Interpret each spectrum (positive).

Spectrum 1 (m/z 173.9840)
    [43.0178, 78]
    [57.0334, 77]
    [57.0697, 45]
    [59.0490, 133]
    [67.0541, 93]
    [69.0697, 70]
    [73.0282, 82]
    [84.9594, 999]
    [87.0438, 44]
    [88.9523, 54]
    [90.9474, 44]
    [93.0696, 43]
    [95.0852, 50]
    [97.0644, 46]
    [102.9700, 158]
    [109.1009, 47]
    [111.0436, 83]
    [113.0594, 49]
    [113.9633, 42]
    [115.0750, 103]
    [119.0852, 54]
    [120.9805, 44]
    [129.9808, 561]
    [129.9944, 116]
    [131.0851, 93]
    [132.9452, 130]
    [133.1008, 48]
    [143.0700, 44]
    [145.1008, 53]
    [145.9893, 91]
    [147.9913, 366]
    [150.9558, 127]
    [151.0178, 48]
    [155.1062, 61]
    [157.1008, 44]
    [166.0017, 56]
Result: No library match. No formula scored well. Losses from the precursor: CO2 to 129.9944. Small ions: 43.0178 C2H3O+. RT = 13.7 min

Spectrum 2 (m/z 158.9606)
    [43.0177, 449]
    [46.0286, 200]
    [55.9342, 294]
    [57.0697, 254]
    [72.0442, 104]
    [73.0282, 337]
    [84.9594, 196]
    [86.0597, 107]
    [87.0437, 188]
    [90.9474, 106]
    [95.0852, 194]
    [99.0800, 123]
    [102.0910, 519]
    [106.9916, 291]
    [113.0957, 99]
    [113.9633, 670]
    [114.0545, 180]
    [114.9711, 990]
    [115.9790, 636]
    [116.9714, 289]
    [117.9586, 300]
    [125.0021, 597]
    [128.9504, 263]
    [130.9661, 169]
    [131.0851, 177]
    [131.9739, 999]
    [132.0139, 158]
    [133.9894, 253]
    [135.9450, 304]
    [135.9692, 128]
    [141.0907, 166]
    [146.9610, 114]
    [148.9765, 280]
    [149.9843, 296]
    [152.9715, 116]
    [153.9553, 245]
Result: Probably not a sample metabolite as such: iron adduct ion, FeC3H5NO3+. Estimated probability 0.96. RT = 13.7 min

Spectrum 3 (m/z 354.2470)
    [57.0334, 44] = C3H5O+
    [57.0697, 32]
    [59.0490, 596] = C3H7O+
    [70.0650, 41]
    [71.0490, 51] = C4H7O+
    [73.0282, 97] = C3H5O2+
    [87.0438, 999] = C4H7O2+
    [89.0594, 39]
    [99.0802, 34]
    [101.0592, 67] = C5H9O2+
    [106.0494, 76]
    [117.0906, 242] = C6H13O2+
    [145.1009, 34]
    [175.1322, 58] = C9H19O3+ loss of C7H17NO4
    [285.0091, 36]
    [308.8986, 48]
    [336.2168, 40]
Result: Best ion formula, uncertain: C16H36NO7+. Estimated probability 0.83. RT = 13.6 min

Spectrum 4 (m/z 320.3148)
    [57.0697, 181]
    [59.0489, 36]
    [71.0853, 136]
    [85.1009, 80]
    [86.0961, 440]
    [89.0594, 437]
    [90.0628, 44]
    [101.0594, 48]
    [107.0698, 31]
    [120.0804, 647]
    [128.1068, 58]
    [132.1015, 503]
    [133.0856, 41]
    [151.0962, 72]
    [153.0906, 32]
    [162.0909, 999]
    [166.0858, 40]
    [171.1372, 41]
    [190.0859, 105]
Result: Best ion formula, uncertain: C18H42NO3+. The call may need more than this one scan. RT = 13.7 min

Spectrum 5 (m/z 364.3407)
    [57.0697, 330] = C4H9+
    [59.0490, 204] = C3H7O+
    [70.0649, 71]
    [71.0853, 290] = C5H11+
    [74.0962, 727]
    [85.1008, 184] = C6H13+
    [86.0963, 33]
    [87.0437, 833] = C4H7O2+
    [89.0594, 999]
    [90.0628, 41]
    [97.1008, 38]
    [99.1165, 49] = C7H15+
    [101.0593, 133] = C5H9O2+
    [107.0699, 73] = C4H11O3+
    [109.1006, 33]
    [133.0855, 315]
    [151.0961, 613] = C6H15O4+
    [156.1018, 82]
    [171.1376, 54] = C10H19O2+ loss of C10H27NO2
    [230.1174, 32]
    [231.1203, 62]
    [269.0875, 35]
    [318.7902, 68]
    [319.2831, 71] = C18H39O4+ loss of C2H7N
    [336.8022, 45]
    [346.1862, 32]
Result: Best ion formula, uncertain: C20H46NO4+. Estimated probability 0.83. RT = 13.6 min

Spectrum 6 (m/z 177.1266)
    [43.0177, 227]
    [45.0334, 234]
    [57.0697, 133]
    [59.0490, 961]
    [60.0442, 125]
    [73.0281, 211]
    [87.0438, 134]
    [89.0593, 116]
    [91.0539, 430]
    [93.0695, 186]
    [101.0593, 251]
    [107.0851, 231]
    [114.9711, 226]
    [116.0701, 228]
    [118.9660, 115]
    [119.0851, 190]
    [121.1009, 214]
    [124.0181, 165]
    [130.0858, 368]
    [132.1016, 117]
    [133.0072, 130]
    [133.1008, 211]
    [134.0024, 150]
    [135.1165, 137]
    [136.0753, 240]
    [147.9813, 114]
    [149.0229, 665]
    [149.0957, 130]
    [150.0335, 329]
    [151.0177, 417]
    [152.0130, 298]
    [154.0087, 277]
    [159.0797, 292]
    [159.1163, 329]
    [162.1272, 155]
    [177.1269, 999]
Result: Likely formula C12H16O ([M+H]+, ion C12H17O+). RT = 13.6 min

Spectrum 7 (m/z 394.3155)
    [57.0698, 188] = C4H9+
    [59.0489, 297] = C3H7O+
    [69.0696, 68] = C5H9+
    [70.0649, 533]
    [71.0852, 233] = C5H11+
    [72.0805, 61]
    [74.0962, 447]
    [75.0996, 72]
    [85.1010, 126] = C6H13+
    [86.0963, 112]
    [87.0437, 999] = C4H7O2+
    [89.0594, 538] = C4H9O2+
    [101.0595, 101] = C5H9O2+
    [107.0699, 67] = C4H11O3+
    [116.0702, 69]
    [120.0805, 202]
    [133.0855, 318] = C6H13O3+
    [162.0911, 55] = C10H12NO+
    [177.1114, 60] = C8H17O4+
    [195.1223, 311] = C8H19O5+ loss of C12H25NO
    [199.1690, 125] = C12H23O2+ loss of C8H21NO4
    [227.2000, 893]
    [228.2032, 85]
    [229.0976, 77]
    [232.1895, 54] = C12H26NO3+ loss of C8H18O3
    [235.1347, 48]
    [247.1084, 76]
    [256.8929, 51]
    [269.1935, 45]
    [293.0670, 56]
    [322.1341, 208]
    [338.1477, 175]
    [349.2931, 107] = C19H41O5+ loss of CH3NO
    [370.4210, 49]
Result: Best ion formula, uncertain: C20H44NO6+. Estimated probability 0.84. RT = 13.7 min

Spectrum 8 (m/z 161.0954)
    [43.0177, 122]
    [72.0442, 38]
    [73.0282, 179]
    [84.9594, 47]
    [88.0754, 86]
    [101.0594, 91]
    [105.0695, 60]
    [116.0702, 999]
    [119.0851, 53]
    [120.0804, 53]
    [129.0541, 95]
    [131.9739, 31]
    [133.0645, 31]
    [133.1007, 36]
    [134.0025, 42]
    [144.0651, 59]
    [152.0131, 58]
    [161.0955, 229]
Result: Best ion formula, uncertain: C11H13O+. Possibly formed in the source. Some main peaks are unassigned, so the spectrum may be mixed. RT = 13.7 min

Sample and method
Species: Archangium primigenium
Instrument: Orbitrap Fusion
Sample: method: Orbitrap Fusion
Data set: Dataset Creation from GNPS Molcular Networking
